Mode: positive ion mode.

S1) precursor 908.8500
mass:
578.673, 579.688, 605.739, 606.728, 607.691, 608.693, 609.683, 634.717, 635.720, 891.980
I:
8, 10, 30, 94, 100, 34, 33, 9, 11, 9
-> Ion formula probably C57H112NO6+. What was isolated is the M+2 isotope of that ion. RT 4358 s.

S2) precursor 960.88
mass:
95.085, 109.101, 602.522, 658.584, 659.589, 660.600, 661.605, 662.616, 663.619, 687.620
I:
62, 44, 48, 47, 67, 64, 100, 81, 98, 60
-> Ion formula probably C61H116NO6+. What was isolated is the M+2 isotope of that ion. RT 4366 s.

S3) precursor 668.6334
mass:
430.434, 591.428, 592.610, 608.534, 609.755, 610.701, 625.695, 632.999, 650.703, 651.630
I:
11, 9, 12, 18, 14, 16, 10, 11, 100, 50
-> Likely inorganic or metal-containing ion. Estimated probability 0.65. RT 4422 s.

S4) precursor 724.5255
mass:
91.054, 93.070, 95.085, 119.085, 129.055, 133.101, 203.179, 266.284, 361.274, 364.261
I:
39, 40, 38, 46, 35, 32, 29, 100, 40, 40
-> Small ions: 133.101 C10H13+, 119.085 C9H11+, 95.085 C7H11+, 93.070 C7H9+, 91.054 C7H7+. Commonly read as 91.054 (benzyl or tropylium), though other structures fit. RT 4515 s.

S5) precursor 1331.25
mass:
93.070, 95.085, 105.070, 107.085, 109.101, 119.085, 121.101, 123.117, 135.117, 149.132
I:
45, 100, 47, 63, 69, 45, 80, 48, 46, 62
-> Small ions: 149.132 C11H17+, 135.117 C10H15+, 123.117 C9H15+, 121.101 C9H13+, 119.085 C9H11+, 109.101 C8H13+, 107.085 C8H11+, 105.070 C8H9+, 95.085 C7H11+, 93.070 C7H9+. RT 4518 s.

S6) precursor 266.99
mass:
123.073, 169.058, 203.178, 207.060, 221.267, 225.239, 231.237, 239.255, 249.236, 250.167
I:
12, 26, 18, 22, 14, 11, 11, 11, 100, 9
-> Likely inorganic or metal-containing ion. A better scan would help confirm this. Estimated probability 0.78. RT 4549 s.

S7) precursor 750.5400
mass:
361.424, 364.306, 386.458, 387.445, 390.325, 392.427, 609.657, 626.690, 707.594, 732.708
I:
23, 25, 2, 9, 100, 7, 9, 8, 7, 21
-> Not annotated. RT 4576 s.

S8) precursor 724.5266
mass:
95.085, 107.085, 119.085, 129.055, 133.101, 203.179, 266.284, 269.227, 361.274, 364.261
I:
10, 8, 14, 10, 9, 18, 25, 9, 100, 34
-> Small ions: 133.101 C10H13+, 119.085 C9H11+, 107.085 C8H11+, 95.085 C7H11+. RT 4583 s.

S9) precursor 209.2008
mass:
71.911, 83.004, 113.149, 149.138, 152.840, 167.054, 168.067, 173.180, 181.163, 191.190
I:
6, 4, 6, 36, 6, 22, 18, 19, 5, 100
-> No annotation. RT 4587 s.

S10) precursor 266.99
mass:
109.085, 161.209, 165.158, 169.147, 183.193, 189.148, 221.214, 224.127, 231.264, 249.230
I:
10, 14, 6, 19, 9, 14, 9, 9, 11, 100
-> Likely inorganic or metal-containing ion. A better scan would help confirm this. Estimated probability 0.78. RT 4610 s.

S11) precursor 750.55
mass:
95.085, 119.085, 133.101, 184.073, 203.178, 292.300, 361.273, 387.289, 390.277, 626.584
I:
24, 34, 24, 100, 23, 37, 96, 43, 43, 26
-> Small ions: 133.101 C10H13+, 119.085 C9H11+, 95.085 C7H11+. RT 4638 s.

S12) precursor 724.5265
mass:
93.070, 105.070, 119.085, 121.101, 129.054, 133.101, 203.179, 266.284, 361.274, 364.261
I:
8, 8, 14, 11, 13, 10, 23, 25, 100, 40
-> Small ions: 133.101 C10H13+, 121.101 C9H13+, 119.085 C9H11+, 105.070 C8H9+, 93.070 C7H9+. RT 4648 s.

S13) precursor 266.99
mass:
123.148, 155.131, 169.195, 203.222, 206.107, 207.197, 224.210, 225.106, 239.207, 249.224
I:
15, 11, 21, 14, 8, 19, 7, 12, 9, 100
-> Likely inorganic or metal-containing ion. A better scan would help confirm this. Estimated probability 0.78. RT 4671 s.

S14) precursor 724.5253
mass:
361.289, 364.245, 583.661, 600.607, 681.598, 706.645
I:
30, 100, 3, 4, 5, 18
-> Not annotated. RT 4711 s.

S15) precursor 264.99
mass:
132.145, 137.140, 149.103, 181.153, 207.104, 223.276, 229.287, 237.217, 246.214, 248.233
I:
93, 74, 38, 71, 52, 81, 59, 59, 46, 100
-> Likely inorganic or metal-containing ion. A better scan would help confirm this. Estimated probability 0.78. RT 4716 s.

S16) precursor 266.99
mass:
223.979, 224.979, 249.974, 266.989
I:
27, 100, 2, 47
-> Likely inorganic or metal-containing ion. Estimated probability 0.80. RT 4732 s.

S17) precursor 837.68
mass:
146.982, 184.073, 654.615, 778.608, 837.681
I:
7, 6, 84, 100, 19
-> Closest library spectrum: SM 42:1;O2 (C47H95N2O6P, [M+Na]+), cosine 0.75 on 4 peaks; too weak to name it. RT 4764 s.

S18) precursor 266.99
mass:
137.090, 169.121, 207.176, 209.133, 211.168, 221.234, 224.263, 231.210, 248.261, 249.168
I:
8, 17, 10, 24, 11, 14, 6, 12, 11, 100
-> Likely inorganic or metal-containing ion. A better scan would help confirm this. Estimated probability 0.78. RT 4840 s.

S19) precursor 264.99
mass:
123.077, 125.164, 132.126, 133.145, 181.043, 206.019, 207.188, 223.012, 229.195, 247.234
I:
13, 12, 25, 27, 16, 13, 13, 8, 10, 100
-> Likely inorganic or metal-containing ion. A better scan would help confirm this. Estimated probability 0.78. RT 4844 s.

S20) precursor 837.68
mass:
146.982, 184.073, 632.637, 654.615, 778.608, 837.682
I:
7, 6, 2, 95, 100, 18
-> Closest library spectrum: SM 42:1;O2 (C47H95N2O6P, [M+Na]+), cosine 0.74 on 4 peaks; too weak to name it. RT 4886 s.

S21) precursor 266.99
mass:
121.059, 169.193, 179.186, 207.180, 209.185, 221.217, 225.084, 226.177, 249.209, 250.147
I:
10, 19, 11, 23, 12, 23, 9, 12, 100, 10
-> Likely inorganic or metal-containing ion. A better scan would help confirm this. Estimated probability 0.78. RT 4902 s.

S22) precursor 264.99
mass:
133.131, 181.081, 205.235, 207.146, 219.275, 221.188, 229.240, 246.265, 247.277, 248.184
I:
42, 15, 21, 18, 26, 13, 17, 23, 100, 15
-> Likely inorganic or metal-containing ion. A better scan would help confirm this. Estimated probability 0.78. RT 4904 s.

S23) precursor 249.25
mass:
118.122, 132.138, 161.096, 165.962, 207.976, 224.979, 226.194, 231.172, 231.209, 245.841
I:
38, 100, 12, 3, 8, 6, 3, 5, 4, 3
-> No annotation. RT 4924 s.

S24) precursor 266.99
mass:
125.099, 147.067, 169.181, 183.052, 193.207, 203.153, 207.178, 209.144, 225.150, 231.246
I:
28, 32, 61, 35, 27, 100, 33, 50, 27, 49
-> Likely inorganic or metal-containing ion. A better scan would help confirm this. Estimated probability 0.78. RT 4965 s.

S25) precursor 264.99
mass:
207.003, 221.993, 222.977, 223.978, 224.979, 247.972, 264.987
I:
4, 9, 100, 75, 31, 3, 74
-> Likely inorganic or metal-containing ion. Estimated probability 0.80. RT 4965 s.

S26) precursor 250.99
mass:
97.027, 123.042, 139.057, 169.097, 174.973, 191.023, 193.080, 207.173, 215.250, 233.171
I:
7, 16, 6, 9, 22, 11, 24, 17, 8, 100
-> Likely inorganic or metal-containing ion. A better scan would help confirm this. Estimated probability 0.78. RT 4994 s.

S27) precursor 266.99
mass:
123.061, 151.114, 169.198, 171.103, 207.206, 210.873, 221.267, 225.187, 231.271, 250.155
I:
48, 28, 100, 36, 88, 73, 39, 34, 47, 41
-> Likely inorganic or metal-containing ion. A better scan would help confirm this. Estimated probability 0.78. RT 5027 s.

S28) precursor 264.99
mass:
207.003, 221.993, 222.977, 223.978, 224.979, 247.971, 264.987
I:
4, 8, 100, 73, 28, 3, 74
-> Likely inorganic or metal-containing ion. Estimated probability 0.80. RT 5029 s.

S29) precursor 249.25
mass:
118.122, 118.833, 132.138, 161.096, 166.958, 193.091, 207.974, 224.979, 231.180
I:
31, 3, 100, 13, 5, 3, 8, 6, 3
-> Unassigned. RT 5058 s.

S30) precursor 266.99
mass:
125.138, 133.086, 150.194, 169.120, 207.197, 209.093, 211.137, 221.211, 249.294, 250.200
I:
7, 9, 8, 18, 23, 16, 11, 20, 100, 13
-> Likely inorganic or metal-containing ion. A better scan would help confirm this. Estimated probability 0.78. RT 5090 s.

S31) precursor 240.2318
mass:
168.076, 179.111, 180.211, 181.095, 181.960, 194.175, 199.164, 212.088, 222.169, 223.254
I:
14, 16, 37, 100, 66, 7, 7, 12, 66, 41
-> Unassigned. RT 5113 s.

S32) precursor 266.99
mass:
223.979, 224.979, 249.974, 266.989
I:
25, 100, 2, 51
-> Likely inorganic or metal-containing ion. Estimated probability 0.80. RT 5151 s.

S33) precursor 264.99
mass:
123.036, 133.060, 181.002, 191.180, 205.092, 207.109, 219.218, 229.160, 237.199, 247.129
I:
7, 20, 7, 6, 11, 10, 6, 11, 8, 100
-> Likely inorganic or metal-containing ion. A better scan would help confirm this. Estimated probability 0.78. RT 5154 s.

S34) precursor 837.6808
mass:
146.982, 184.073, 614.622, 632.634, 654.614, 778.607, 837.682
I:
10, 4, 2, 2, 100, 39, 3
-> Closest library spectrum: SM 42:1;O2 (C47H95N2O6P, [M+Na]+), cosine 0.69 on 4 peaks; too weak to name it. RT 5174 s.

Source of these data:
Species: Papio anubis
Mass spectrometer: LTQ Orbitrap Velos (Thermo Scientific)
Material: fetal cardiac tissue
Project: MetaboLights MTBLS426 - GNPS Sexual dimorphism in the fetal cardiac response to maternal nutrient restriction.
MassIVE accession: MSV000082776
